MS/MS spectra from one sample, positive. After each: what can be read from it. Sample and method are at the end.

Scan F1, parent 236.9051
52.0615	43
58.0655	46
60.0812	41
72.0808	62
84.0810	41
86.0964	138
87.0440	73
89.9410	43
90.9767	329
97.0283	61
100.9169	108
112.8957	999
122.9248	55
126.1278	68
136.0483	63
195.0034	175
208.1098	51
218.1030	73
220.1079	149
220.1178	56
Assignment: No formula scored well. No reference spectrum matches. Observed at 15 s.

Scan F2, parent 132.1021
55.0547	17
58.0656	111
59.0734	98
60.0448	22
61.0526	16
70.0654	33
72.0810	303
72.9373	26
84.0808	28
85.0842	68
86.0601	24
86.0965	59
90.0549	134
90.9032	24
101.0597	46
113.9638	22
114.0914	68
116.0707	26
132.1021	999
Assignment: Likely formula C6H13NO2 ([M+H]+, ion C6H14NO2+). (p = 0.80). Observed at 15 s.
Peak formulas, by exact mass: 55.0547 = C4H7+ (loss of C2H7NO2) | 58.0656 = C3H8N+ (loss of C3H6O2) | 60.0448 = C2H6NO+ (loss of C4H8O) | 70.0654 = C4H8N+ (loss of C2H6O2) | 72.0810 = C4H10N+ (loss of C2H4O2) | 84.0808 = C5H10N+ (loss of CH4O2) | 86.0601 = C4H8NO+ (loss of C2H6O) | 86.0965 = C5H12N+ (loss of CH2O2) | 90.0549 = C3H8NO2+ (loss of C3H6) | 101.0597 = C5H9O2+ (loss of CH5N) | 114.0914 = C6H12NO+ (loss of H2O) | 116.0707 = C5H10NO2+ (loss of CH4) | 132.1021 = C6H14NO2+ (precursor)

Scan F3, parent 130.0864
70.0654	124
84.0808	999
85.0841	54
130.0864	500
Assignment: [M+H]+ of C6H11NO2; best candidate, uncertain: Pipecolic acid, O=C(O)C1CCCCN1. Class: Carboxylic acids and derivatives. (p = 0.61). Observed at 16 s.
Possible structures for C6H11NO2 [M+H]+ (probability): 0.61 Pipecolic acid, O=C(O)C1CCCCN1 | 0.39 other
Peak formulas, by exact mass: 70.0654 = C4H8N+ (loss of C2H4O2) | 84.0808 = C5H10N+ (loss of CH2O2) | 130.0864 = C6H12NO2+ (precursor)

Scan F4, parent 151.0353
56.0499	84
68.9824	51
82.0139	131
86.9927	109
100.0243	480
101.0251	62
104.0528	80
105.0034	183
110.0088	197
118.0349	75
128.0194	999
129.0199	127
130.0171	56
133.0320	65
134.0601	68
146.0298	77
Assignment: Probably not a sample metabolite as such: magnesium adduct ion, MgC5H7N2O2+. (p = 0.79). Observed at 16 s.

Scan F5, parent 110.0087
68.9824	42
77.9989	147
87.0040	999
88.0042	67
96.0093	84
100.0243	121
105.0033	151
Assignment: Probably not a sample metabolite as such: magnesium adduct ion, MgC3H4NO2+. (p = 0.94). Observed at 16 s.

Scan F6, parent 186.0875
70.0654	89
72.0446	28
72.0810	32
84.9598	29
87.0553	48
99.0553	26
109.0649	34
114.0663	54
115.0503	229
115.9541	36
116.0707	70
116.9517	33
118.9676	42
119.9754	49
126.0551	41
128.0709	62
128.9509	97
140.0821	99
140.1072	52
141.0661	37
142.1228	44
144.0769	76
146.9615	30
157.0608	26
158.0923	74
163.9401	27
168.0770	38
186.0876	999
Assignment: Ion formula probably C7H12N3O3+. (p = 0.59). Observed at 17 s.
Peak formulas, by exact mass: 70.0654 = C4H8N+ | 72.0446 = C3H6NO+ | 72.0810 = C4H10N+ | 87.0553 = C3H7N2O+ (loss of C4H5NO2) | 99.0553 = C4H7N2O+ (loss of C3H5NO2) | 114.0663 = C4H8N3O+ (loss of C3H4O2) | 115.0503 = C4H7N2O2+ (loss of C3H5NO) | 116.0707 = C5H10NO2+ (loss of C2H2N2O) | 126.0551 = C6H8NO2+ (loss of CH4N2O) | 128.0709 = C6H10NO2+ (loss of CH2N2O) | 140.0821 = C6H10N3O+ (loss of CH2O2) | 141.0661 = C6H9N2O2+ (loss of CH3NO) | 144.0769 = C5H10N3O2+ (loss of C2H2O) | 157.0608 = C6H9N2O3+ (loss of CH3N) | 158.0923 = C6H12N3O2+ (loss of CO) | 168.0770 = C7H10N3O2+ (loss of H2O) | 186.0876 = C7H12N3O3+ (precursor)

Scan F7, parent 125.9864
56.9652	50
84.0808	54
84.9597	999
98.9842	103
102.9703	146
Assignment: Probably not a sample metabolite as such: calcium adduct ion, CaC3H4NO2+. (p = 0.65). Observed at 17 s.

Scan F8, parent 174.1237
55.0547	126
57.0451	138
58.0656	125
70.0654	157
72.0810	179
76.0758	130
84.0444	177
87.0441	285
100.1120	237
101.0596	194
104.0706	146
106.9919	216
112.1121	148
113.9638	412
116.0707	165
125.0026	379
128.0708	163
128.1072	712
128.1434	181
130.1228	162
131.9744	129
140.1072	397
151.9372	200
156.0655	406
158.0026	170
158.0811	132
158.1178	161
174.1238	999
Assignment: The ion is C7H16N3O2+. A better scan would help confirm this. Observed at 18 s.

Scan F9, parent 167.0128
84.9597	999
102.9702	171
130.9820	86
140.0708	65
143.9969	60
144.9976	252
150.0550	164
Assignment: Reads as inorganic or metal-containing ion. A better scan would help confirm this. (p = 0.78). Observed at 18 s.

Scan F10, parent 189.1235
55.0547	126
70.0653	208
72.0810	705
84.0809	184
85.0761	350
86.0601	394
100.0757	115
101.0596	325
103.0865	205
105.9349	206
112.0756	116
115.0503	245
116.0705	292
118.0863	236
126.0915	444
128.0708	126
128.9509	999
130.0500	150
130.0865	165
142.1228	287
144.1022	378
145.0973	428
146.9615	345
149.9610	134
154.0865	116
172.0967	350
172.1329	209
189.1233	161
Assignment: Likely formula C8H16N2O3 ([M+H]+, ion C8H17N2O3+). (p = 0.82). Observed at 19 s.
Peak formulas, by exact mass: 55.0547 = C4H7+ | 70.0653 = C4H8N+ | 72.0810 = C4H10N+ | 84.0809 = C5H10N+ | 85.0761 = C4H9N2+ | 86.0601 = C4H8NO+ | 100.0757 = C5H10NO+ (loss of C3H7NO2) | 101.0596 = C5H9O2+ (loss of C3H8N2O) | 103.0865 = C4H11N2O+ (loss of C4H6O2) | 112.0756 = C6H10NO+ (loss of C2H7NO2) | 115.0503 = C4H7N2O2+ (loss of C4H10O) | 116.0705 = C5H10NO2+ (loss of C3H7NO) | 118.0863 = C5H12NO2+ (loss of C3H5NO) | 126.0915 = C7H12NO+ (loss of CH5NO2) | 128.0708 = C6H10NO2+ (loss of C2H7NO) | 130.0500 = C5H8NO3+ (loss of C3H9N) | 130.0865 = C6H12NO2+ (loss of C2H5NO) | 144.1022 = C7H14NO2+ (loss of CH3NO) | 145.0973 = C6H13N2O2+ (loss of C2H4O) | 154.0865 = C8H12NO2+ (loss of H2O + NH3) | 172.0967 = C8H14NO3+ (loss of NH3) | 189.1233 = C8H17N2O3+ (precursor)

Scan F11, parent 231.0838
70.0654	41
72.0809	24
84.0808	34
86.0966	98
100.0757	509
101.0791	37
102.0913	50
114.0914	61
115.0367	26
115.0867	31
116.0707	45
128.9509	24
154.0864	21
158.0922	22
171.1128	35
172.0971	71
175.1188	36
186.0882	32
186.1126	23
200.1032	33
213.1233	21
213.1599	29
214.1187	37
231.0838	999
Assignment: Small ions: 115.0867 C5H11N2O+, 100.0757 C5H10NO+, 84.0808 C5H10N+, 70.0654 C4H8N+. No formula scored well. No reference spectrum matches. Observed at 19 s.

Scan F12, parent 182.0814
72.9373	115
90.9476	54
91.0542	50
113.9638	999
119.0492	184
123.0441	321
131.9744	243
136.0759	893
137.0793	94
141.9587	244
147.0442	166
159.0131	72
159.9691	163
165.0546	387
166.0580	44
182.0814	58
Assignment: The ion is C9H12NO3+. (p = 1.00). Observed at 20 s.
Peak formulas, by exact mass: 91.0542 = C7H7+ (loss of C2H5NO3) | 119.0492 = C8H7O+ (loss of CH5NO2) | 123.0441 = C7H7O2+ (loss of C2H5NO) | 136.0759 = C8H10NO+ (loss of CH2O2) | 147.0442 = C9H7O2+ (loss of H2O + NH3) | 165.0546 = C9H9O3+ (loss of NH3) | 182.0814 = C9H12NO3+ (precursor)

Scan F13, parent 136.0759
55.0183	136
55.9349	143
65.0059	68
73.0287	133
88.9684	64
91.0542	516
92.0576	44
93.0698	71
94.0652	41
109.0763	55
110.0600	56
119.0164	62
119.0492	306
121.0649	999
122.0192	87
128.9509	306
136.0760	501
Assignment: The ion is C8H10NO+. Possibly formed in the source. Observed at 21 s.

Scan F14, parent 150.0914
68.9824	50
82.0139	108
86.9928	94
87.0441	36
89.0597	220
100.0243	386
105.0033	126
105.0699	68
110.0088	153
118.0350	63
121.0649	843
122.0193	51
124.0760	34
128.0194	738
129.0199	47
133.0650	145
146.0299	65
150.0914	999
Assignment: Ion formula probably C9H12NO+. A better scan would help confirm this. Observed at 22 s.

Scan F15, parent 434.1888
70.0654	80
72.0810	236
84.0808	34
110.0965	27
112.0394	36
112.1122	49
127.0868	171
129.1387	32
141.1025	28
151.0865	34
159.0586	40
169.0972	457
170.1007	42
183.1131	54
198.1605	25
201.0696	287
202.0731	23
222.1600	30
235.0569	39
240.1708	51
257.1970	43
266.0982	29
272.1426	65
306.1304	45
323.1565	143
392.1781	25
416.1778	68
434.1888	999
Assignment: Likely formula C17H31N5O4S2 ([M+H]+, ion C17H32N5O4S2+). Class: Carboxylic acids and derivatives. (p = 0.87). Observed at 23 s.
Peak formulas, by exact mass: 70.0654 = C4H8N+ | 72.0810 = C4H10N+ | 84.0808 = C5H10N+ | 110.0965 = C7H12N+ | 112.0394 = C5H6NO2+ | 112.1122 = C7H14N+ | 127.0868 = C6H11N2O+ | 129.1387 = C7H17N2+ | 141.1025 = C7H13N2O+ | 151.0865 = C8H11N2O+ | 159.0586 = C6H11N2OS+ | 169.0972 = C8H13N2O2+ | 183.1131 = C9H15N2O2+ | 198.1605 = C10H20N3O+ | 222.1600 = C12H20N3O+ | 240.1708 = C12H22N3O2+ | 257.1970 = C12H25N4O2+ | 272.1426 = C12H22N3O2S+ | 306.1304 = C12H24N3O2S2+ | 323.1565 = C12H27N4O2S2+ | 392.1781 = C15H30N5O3S2+ (loss of C2H2O) | 416.1778 = C17H30N5O3S2+ (loss of H2O) | 434.1888 = C17H32N5O4S2+ (precursor)

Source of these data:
Species: Homo sapiens
Instrument: Q Exactive
Material: stool
Method: positive mode, Q Exactive
Clinical group: schizophrenia
Dataset: Schizophrenia and aging study
Tags: Metabolomics, Stool, LC/MS
